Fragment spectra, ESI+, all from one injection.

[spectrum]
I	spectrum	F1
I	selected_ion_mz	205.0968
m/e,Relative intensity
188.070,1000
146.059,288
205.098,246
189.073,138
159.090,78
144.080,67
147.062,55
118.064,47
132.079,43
Likely Tryptophan, NC(Cc1c[nH]c2ccccc12)C(=O)O (C11H12N2O2, [M+H]+). This scan alone may not settle the call. Confidence 0.87. Elutes at 1.3 min.
Ranked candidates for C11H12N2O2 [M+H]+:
Tryptophan, NC(Cc1c[nH]c2ccccc12)C(=O)O 0.87
something else 0.13
Peaks:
118.064 = C8H8N+ from *c1c[nH]c2ccccc12
144.080 = C10H10N+
146.059 = C9H8NO+
159.090 = C10H11N2+ tryptophan immonium
188.070 = C11H10NO2+
205.098 = C11H13N2O2+ (precursor)

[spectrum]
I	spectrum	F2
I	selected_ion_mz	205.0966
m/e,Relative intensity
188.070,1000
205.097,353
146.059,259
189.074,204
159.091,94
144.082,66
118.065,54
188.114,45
Likely Tryptophan, NC(Cc1c[nH]c2ccccc12)C(=O)O (C11H12N2O2, [M+H]+). Class: Indoles and derivatives. Confidence 0.81. Elutes at 1.3 min.
Ranked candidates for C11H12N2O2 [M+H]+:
Tryptophan, NC(Cc1c[nH]c2ccccc12)C(=O)O 0.81
something else 0.19
Peaks:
118.065 = C8H8N+ from *c1c[nH]c2ccccc12
144.082 = C10H10N+
146.059 = C9H8NO+
159.091 = C10H11N2+ tryptophan immonium
188.070 = C11H10NO2+
205.097 = C11H13N2O2+ (precursor)

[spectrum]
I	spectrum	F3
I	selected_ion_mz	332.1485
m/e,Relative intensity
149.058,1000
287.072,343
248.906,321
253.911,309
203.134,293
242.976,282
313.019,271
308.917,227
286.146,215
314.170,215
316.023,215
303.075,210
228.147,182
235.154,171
The ion is C18H22NO5+. This scan alone may not settle the call. Some main peaks are unassigned, so the spectrum may be mixed. Elutes at 1.3 min.

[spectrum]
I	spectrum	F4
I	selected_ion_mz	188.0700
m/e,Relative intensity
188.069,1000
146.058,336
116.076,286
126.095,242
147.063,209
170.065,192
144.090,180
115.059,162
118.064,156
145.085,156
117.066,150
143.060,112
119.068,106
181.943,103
Ion formula probably C11H10NO2+. Some main peaks are unassigned, so the spectrum may be mixed. Elutes at 1.4 min.

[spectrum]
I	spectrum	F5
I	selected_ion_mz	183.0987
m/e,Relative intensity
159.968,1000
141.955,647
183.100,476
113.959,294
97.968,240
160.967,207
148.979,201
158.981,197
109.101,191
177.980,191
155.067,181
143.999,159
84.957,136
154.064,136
Reads as inorganic or metal-containing ion. Confidence 0.80. Elutes at 1.5 min.

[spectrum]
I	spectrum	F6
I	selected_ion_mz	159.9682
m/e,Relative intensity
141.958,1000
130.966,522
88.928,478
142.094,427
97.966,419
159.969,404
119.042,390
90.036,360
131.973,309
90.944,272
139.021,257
Reads as inorganic or metal-containing ion. This scan alone may not settle the call. Confidence 0.75. Elutes at 1.5 min.

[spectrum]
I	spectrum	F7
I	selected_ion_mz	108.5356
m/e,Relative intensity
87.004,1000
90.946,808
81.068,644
Reads as inorganic or metal-containing ion. This scan alone may not settle the call. Confidence 0.78. Elutes at 1.5 min.

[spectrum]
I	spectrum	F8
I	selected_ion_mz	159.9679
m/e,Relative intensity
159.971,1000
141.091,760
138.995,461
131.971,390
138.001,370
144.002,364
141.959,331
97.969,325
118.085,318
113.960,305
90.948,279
Reads as inorganic or metal-containing ion. This scan alone may not settle the call. Confidence 0.75. Elutes at 1.5 min.

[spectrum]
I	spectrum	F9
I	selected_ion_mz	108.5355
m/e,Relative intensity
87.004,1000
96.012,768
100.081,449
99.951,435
Reads as inorganic or metal-containing ion. This scan alone may not settle the call. Confidence 0.78. Elutes at 1.5 min.

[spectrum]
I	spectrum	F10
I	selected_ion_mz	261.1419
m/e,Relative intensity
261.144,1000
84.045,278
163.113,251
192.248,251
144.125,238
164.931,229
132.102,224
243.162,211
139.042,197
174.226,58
The ion is C11H21N2O5+. This scan alone may not settle the call. Elutes at 1.5 min.

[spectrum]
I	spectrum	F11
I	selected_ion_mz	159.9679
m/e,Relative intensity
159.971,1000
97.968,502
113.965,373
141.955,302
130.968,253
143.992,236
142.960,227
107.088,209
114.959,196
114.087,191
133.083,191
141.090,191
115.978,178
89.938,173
Reads as inorganic or metal-containing ion. This scan alone may not settle the call. Confidence 0.72. Elutes at 1.6 min.

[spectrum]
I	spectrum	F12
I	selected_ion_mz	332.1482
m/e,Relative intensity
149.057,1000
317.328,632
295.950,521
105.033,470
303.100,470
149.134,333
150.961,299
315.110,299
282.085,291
Ion formula probably C18H22NO5+. This scan alone may not settle the call. Some main peaks are unassigned, so the spectrum may be mixed. Elutes at 1.6 min.

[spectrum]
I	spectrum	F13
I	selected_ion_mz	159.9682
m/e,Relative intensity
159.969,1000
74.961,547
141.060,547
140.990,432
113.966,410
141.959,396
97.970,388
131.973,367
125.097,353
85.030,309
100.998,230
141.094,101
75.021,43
Reads as inorganic or metal-containing ion. This scan alone may not settle the call. Confidence 0.74. Elutes at 1.6 min.

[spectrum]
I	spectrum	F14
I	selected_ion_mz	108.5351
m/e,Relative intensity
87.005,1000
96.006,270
Reads as inorganic or metal-containing ion. This scan alone may not settle the call. Confidence 0.63. Elutes at 1.6 min.

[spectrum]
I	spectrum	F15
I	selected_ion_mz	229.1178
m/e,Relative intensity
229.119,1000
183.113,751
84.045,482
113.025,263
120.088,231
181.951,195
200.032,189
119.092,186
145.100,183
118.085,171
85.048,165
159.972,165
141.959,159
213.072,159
The ion is C10H17N2O4+. This scan alone may not settle the call. Elutes at 1.6 min.

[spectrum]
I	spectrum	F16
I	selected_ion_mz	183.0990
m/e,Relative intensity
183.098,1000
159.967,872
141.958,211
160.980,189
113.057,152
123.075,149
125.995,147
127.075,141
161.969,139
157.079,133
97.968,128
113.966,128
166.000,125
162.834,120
Reads as inorganic or metal-containing ion. This scan alone may not settle the call. Confidence 0.78. Elutes at 1.7 min.

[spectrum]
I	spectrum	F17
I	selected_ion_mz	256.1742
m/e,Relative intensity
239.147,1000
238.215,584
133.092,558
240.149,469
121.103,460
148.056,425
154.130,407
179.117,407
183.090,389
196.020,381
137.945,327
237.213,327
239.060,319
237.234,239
Ion formula probably C10H26NO6+. This scan alone may not settle the call. Some main peaks are unassigned, so the spectrum may be mixed. Elutes at 1.8 min.

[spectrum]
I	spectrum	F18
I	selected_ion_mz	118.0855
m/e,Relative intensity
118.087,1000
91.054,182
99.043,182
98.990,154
Ion formula probably C5H12NO2+. This scan alone may not settle the call. Elutes at 1.8 min.

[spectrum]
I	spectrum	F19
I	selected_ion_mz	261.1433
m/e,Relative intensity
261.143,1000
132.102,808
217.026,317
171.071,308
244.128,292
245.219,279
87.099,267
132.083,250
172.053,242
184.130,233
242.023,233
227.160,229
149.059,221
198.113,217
The ion is C11H21N2O5+. This scan alone may not settle the call. Some main peaks are unassigned, so the spectrum may be mixed. Elutes at 1.8 min.

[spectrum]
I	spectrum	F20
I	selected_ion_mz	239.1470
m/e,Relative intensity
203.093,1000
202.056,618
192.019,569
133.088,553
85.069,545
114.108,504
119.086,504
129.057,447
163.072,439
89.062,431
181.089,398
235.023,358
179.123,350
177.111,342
The ion is C10H23O6+. This scan alone may not settle the call. Some main peaks are unassigned, so the spectrum may be mixed. Elutes at 1.9 min.

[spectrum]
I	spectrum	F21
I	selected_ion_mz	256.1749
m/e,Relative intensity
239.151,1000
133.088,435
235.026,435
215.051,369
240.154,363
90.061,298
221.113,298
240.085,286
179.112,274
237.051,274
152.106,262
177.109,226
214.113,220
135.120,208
The ion is C10H26NO6+. This scan alone may not settle the call. Some main peaks are unassigned, so the spectrum may be mixed. Elutes at 1.9 min.

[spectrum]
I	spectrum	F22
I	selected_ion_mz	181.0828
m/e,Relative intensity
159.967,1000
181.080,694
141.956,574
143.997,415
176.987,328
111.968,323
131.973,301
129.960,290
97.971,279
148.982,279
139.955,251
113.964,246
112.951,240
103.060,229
Reads as inorganic or metal-containing ion. This scan alone may not settle the call. Confidence 0.78. Elutes at 1.9 min.

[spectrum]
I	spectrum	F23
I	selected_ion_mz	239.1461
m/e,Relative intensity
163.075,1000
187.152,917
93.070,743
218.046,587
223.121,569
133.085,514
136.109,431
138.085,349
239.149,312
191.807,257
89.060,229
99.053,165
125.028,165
Low-mass fragments fit 93.070 C7H9+. Elutes at 1.9 min.

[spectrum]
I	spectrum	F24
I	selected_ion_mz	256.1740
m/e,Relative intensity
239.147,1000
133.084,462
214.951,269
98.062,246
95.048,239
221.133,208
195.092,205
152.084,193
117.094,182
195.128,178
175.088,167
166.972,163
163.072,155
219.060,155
The ion is C10H26NO6+. This scan alone may not settle the call. Some main peaks are unassigned, so the spectrum may be mixed. Elutes at 1.9 min.

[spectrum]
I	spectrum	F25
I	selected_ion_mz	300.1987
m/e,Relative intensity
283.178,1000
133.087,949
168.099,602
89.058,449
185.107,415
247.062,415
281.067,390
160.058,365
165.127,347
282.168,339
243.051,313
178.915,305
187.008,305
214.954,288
Ion formula probably C12H30NO7+. This scan alone may not settle the call. Elutes at 1.9 min.

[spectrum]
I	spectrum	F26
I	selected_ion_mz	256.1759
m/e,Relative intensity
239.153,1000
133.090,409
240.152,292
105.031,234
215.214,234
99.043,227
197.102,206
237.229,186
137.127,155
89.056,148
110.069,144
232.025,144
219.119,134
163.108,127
The ion is C10H26NO6+. This scan alone may not settle the call. Some main peaks are unassigned, so the spectrum may be mixed. Elutes at 1.9 min.

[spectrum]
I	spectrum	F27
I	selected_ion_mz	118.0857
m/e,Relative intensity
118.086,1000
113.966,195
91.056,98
The ion is C5H12NO2+. This scan alone may not settle the call. Elutes at 1.9 min.

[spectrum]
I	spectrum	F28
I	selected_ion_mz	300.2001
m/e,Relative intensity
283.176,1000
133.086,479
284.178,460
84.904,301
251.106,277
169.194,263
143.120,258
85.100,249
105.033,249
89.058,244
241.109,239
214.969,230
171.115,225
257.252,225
The ion is C12H30NO7+. This scan alone may not settle the call. Some main peaks are unassigned, so the spectrum may be mixed. Elutes at 1.9 min.

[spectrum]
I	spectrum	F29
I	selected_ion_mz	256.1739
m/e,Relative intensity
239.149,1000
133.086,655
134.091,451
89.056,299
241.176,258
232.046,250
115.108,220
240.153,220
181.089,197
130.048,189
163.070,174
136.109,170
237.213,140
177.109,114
The ion is C10H26NO6+. This scan alone may not settle the call. Some main peaks are unassigned, so the spectrum may be mixed. Elutes at 2.0 min.

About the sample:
Source: Homo sapiens
Instrument: maXis
Study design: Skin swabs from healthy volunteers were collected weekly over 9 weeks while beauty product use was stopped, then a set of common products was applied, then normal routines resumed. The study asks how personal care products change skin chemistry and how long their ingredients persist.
Method: C18 positive ESI, maXis Q-TOF
Time: week 8
Clinical group: healthy
Treatment: personal products resumed
Material: skin swab, Arm
Data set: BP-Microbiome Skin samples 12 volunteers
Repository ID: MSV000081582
